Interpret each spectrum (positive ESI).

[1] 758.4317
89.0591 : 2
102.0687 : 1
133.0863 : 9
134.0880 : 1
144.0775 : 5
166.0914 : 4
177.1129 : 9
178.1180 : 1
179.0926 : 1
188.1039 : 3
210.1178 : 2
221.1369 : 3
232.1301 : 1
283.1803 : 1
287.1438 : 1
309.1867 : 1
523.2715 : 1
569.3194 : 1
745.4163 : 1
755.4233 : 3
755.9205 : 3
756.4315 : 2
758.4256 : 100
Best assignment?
Low-mass fragments fit 133.0863 C6H13O3+, 89.0591 C4H9O2+. Commonly read as 133.0863 (polyethylene glycol unit), 89.0591 (polyethylene glycol unit), though other structures fit. Formula: undetermined. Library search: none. Retention 3.2 min.

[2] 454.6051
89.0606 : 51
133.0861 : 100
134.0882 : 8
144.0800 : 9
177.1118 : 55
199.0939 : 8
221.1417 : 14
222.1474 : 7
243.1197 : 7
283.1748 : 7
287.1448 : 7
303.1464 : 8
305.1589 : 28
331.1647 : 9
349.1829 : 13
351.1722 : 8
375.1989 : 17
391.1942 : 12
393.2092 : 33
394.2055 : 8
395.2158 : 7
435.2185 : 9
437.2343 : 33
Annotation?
Low-mass fragments fit 144.0800 C10H10N+, 133.0861 C6H13O3+, 89.0606 C4H9O2+. Commonly read as 133.0861 (polyethylene glycol unit), 89.0606 (polyethylene glycol unit), though other structures fit. Formula: undetermined. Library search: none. Retention 3.0 min.

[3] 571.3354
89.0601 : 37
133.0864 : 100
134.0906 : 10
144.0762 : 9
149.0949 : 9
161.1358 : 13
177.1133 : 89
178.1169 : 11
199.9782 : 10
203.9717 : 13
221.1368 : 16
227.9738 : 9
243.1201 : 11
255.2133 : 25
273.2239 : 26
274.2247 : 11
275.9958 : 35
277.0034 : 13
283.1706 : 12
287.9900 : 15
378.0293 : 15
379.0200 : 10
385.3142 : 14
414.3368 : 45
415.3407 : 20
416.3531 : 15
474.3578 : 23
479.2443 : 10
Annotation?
Low-mass fragments fit 144.0762 C5H10N3O2+, 133.0864 C6H13O3+, 89.0601 C4H9O2+. Commonly read as 133.0864 (polyethylene glycol unit), 89.0601 (polyethylene glycol unit), though other structures fit. Formula: undetermined. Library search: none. Retention 2.7 min.

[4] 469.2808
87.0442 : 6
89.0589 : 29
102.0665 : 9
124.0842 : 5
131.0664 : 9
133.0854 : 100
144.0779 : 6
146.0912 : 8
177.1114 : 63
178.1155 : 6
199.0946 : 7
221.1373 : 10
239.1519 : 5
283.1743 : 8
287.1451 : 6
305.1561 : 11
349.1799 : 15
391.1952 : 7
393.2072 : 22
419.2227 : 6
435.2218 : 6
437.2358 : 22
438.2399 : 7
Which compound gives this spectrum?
Low-mass fragments fit 89.0589 C4H9O2+, 87.0442 C4H7O2+. Commonly read as 89.0589 (polyethylene glycol unit), though other structures fit. Formula: undetermined. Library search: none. Retention 3.1 min.

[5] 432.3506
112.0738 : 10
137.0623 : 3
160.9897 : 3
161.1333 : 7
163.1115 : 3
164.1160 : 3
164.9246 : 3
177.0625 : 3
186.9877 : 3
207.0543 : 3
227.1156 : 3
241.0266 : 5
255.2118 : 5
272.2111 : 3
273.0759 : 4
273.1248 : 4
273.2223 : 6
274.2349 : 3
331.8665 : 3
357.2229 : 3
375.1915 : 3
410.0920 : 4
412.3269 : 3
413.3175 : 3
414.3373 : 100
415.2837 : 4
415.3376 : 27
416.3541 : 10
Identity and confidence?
Likely formula C27H45NO3 ([M+H]+, ion C27H46NO3+). A better scan would help confirm this. Confidence 0.88. Retention 1.7 min.
Ranked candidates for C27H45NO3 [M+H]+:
- CC1CNC2C(C)C3C(CC4C5CCC6CC(O)CCC6(C)C5CCC43C)OC2(O)C1 9%
- CC1CNC2(CC1O)OC1CC3C4CCC5CC(O)CCC5(C)C4CCC3(C)C1C2C 5%
- Peimine, CC1CCC2N(C1)CC1C3CC4C(CC(O)C5CC(O)CCC54C)C3CCC1C2(C)O 3%
- something else 83%
Fragment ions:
- 161.1333: C12H17+
- 255.2118: C19H27+ loss of C8H19NO3
- 273.2223: C19H29O+ loss of C8H17NO2
- 414.3373: C27H44NO2+ loss of H2O

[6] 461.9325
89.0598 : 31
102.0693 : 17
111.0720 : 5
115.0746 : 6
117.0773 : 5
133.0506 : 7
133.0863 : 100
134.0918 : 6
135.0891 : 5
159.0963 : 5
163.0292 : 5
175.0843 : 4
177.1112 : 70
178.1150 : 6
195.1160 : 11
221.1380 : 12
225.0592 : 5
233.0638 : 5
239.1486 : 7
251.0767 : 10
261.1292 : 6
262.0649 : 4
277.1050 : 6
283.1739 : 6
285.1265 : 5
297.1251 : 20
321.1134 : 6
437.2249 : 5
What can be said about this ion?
Low-mass fragments fit 133.0863 C6H13O3+, 89.0598 C4H9O2+. Commonly read as 133.0863 (polyethylene glycol unit), 89.0598 (polyethylene glycol unit), though other structures fit. Formula: undetermined. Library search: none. Retention 3.0 min.

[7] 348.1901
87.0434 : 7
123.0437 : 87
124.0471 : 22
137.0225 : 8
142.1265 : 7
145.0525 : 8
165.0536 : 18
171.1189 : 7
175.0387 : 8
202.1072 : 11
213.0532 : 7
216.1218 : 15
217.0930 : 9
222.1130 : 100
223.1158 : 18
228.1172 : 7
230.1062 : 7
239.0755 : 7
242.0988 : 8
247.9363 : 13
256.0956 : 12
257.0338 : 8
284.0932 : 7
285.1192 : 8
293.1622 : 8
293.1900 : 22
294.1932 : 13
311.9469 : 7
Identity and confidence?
Low-mass fragments fit 87.0434 C4H7O2+. Formula: undetermined. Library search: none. Retention 0.9 min.

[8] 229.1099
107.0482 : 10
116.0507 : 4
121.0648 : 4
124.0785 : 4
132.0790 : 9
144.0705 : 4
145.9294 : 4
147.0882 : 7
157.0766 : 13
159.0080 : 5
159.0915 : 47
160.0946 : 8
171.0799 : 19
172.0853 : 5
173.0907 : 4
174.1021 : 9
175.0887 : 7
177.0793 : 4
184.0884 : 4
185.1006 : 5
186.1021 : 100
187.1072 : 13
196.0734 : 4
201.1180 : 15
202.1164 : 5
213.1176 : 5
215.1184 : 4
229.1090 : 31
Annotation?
Ion formula probably C12H13N4O+. The call may need more than this one scan. Confidence 0.56. Retention 2.4 min.
Fragment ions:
- 107.0482: C5H5N3+•
- 157.0766: C10H9N2+ loss of C2H4N2O
- 159.0915: C10H11N2+ loss of C2H2N2O
- 174.1021: C10H12N3+ loss of C2HNO
- 186.1021: C11H12N3+ loss of HNCO
- 229.1090: C12H13N4O+ (precursor)

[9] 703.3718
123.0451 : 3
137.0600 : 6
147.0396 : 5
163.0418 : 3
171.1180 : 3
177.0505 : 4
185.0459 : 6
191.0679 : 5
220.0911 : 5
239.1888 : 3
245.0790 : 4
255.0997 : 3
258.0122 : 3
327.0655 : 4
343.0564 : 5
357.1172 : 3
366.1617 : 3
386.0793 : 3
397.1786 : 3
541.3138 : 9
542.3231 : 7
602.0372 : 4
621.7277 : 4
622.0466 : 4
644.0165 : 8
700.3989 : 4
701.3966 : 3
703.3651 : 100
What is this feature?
Ion formula probably C36H56NaO12+. Retention 2.5 min.

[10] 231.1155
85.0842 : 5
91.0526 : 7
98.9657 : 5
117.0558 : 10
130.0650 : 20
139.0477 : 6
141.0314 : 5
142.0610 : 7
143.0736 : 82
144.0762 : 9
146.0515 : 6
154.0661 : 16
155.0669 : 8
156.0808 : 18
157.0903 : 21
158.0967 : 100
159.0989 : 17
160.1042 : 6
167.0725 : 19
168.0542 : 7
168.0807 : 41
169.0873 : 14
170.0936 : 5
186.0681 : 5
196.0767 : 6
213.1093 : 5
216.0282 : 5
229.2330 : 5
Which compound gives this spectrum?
[M+H]+ of C13H14N2O2, probably Tetrahydroharman-3-carboxylic acid, CC1NC(C(=O)O)Cc2c1[nH]c1ccccc21. Confidence 0.84. Retention 0.7 min.
Ranked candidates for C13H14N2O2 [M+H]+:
- Tetrahydroharman-3-carboxylic acid, CC1NC(C(=O)O)Cc2c1[nH]c1ccccc21 84%
- something else 16%
Fragment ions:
- 130.0650: C9H8N+ indolylmethyl (quinolinium)
- 143.0736: C10H9N+•
- 154.0661: C11H8N+ loss of C2H7NO2
- 156.0808: C11H10N+ loss of C2H5NO2
- 158.0967: C11H12N+ loss of C2H3NO2
- 167.0725: C12H9N+•
- 168.0807: C12H10N+ loss of CH5NO2
- 196.0767: C13H10NO+ loss of H2O + NH3

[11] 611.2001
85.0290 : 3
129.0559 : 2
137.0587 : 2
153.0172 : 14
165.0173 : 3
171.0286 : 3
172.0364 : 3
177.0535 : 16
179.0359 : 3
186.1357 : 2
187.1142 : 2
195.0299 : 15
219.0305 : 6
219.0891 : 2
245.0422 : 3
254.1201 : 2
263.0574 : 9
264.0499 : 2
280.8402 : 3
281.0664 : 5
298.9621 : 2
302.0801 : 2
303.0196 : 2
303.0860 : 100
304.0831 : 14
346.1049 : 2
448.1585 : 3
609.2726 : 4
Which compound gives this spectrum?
[M+H]+ of C28H34O15; probably Hesperidin, COc1ccc(C2CC(=O)c3c(O)cc(OC4OC(COC5OC(C)C(O)C(O)C5O)C(O)C(O)C4O)cc3O2)cc1O or a near isomer. A better scan would help confirm this. Confidence 0.81. Retention 1.7 min.
Ranked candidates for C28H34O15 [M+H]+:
- Hesperidin, COc1ccc(C2CC(=O)c3c(O)cc(OC4OC(COC5OC(C)C(O)C(O)C5O)C(O)C(O)C4O)cc3O2)cc1O 9%
- Neohesperidin, COc1ccc(C2CC(=O)c3c(O)cc(OC4OC(CO)C(O)C(O)C4OC4OC(C)C(O)C(O)C4O)cc3O2)cc1O 8%
- COc1cc(O)cc(C2CC(=O)c3c(O)cc(OC4OC(CO)C(O)C(O)C4OC4OC(C)C(O)C(O)C4O)cc3O2)c1 7%
- COc1ccc(C2CC(=O)c3c(O)cc(OC4OC(C)C(O)C(O)C4OC4OC(CO)C(O)C(O)C4O)cc3O2)cc1O 6%
- COc1ccc(C=CC(=O)c2c(O)cc(OC3OC(CO)C(O)C(O)C3OC3OC(C)C(O)C(O)C3O)cc2O)cc1O 3%
- something else 67%
Fragment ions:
- 195.0299: C9H7O5+
- 281.0664: C13H13O7+
- 303.0860: C16H15O6+

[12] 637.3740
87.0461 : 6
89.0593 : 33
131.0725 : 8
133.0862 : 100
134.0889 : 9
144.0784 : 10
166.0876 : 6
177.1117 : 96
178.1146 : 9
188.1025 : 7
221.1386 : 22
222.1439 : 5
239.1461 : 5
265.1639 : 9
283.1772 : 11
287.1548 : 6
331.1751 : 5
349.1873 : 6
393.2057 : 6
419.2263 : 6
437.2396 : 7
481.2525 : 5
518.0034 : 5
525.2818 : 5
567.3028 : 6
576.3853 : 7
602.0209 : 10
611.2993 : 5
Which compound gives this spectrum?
Low-mass fragments fit 133.0862 C6H13O3+, 89.0593 C4H9O2+. Commonly read as 133.0862 (polyethylene glycol unit), 89.0593 (polyethylene glycol unit), though other structures fit. Formula: undetermined. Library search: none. Retention 2.9 min.

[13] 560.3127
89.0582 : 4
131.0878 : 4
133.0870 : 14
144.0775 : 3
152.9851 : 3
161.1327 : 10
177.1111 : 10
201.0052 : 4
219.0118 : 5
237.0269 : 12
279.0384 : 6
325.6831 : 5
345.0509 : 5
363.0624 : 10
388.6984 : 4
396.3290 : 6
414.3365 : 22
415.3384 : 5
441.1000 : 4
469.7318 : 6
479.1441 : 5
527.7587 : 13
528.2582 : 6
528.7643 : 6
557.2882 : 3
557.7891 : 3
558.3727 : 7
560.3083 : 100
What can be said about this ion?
Low-mass fragments fit 161.1327 C12H17+. Formula: undetermined. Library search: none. Retention 2.7 min.

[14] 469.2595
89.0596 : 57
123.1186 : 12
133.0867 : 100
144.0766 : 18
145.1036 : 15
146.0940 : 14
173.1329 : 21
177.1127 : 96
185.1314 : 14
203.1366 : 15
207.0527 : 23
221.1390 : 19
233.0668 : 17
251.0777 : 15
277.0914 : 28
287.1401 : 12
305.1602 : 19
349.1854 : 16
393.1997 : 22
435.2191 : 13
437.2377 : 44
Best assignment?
Low-mass fragments fit 173.1329 C13H17+, 144.0766 C5H10N3O2+, 133.0867 C6H13O3+, 89.0596 C4H9O2+. Commonly read as 133.0867 (polyethylene glycol unit), 89.0596 (polyethylene glycol unit), though other structures fit. Formula: undetermined. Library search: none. Retention 3.0 min.

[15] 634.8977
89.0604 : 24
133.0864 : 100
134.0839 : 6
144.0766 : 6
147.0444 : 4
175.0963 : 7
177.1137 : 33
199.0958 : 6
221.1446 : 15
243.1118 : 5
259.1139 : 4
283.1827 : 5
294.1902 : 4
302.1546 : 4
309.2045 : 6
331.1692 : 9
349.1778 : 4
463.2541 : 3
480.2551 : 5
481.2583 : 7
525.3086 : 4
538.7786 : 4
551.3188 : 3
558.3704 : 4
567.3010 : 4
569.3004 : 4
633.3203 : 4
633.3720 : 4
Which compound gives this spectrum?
Low-mass fragments fit 144.0766 C5H10N3O2+, 133.0864 C6H13O3+, 89.0604 C4H9O2+. Commonly read as 133.0864 (polyethylene glycol unit), 89.0604 (polyethylene glycol unit), though other structures fit. Formula: undetermined. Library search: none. Retention 2.9 min.

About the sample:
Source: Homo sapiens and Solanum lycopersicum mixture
Mass spectrometer: maXis
Preparation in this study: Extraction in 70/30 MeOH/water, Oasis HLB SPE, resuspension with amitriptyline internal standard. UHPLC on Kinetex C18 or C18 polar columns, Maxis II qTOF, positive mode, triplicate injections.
Serum percent: 0
Material: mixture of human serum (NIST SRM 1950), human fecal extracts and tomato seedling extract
Extract: 70/30 methanol/water, SPE Oasis HLB
Study: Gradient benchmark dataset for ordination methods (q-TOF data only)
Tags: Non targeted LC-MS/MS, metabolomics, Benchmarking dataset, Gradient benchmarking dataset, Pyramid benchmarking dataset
